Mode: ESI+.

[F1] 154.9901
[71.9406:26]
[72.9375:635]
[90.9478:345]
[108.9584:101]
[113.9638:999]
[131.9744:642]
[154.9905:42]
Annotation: Reads as inorganic or metal-containing ion. Confidence 0.80. Elutes at 523 s.

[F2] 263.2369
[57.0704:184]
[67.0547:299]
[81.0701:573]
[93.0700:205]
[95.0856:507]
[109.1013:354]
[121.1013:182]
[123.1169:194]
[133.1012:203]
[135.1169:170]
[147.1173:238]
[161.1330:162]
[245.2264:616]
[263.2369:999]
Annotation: Ion formula C18H31O+; adduct and structure open. Confidence 1.00. Elutes at 524 s.
Assigned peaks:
  263.2369 C18H31O+ (precursor)
  245.2264 C18H29+
  161.1330 C12H17+
  147.1173 C11H15+
  135.1169 C10H15+
  133.1012 C10H13+
  123.1169 C9H15+
  121.1013 C9H13+
  109.1013 C8H13+
  95.0856 C7H11+
  93.0700 C7H9+
  81.0701 C6H9+
  67.0547 C5H7+
  57.0704 C4H9+

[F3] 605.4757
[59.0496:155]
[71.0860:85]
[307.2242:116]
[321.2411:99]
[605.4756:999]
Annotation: Tentative composition C35H66NaO6+. Elutes at 525 s.
Assigned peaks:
  605.4756 C35H66NaO6+ (precursor)
  321.2411 C18H34NaO3+
  307.2242 C17H32NaO3+
  71.0860 C5H11+
  59.0496 C3H7O+

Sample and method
Species: Mus musculus
Acquired on: Q Exactive
Preparation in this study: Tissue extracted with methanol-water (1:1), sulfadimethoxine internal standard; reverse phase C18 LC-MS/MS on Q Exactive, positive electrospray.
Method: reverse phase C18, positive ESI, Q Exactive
Extract: methanol-water (1:1)
Dataset: ABX 3D Mouse Plates 1-16
Accession: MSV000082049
